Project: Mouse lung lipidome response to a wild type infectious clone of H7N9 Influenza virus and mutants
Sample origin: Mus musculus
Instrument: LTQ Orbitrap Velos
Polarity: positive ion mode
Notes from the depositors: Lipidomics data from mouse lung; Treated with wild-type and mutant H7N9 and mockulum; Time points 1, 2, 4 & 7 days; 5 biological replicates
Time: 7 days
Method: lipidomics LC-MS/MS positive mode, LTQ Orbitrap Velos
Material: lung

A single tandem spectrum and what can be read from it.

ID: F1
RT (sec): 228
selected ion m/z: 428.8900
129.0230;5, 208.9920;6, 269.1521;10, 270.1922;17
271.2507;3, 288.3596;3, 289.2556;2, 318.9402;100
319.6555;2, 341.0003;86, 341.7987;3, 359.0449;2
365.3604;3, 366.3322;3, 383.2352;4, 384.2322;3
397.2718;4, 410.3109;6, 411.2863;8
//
Best ion formula, uncertain: C9H16Cl6O4P+. A better scan would help confirm this. Some main peaks are unassigned, so the spectrum may be mixed.
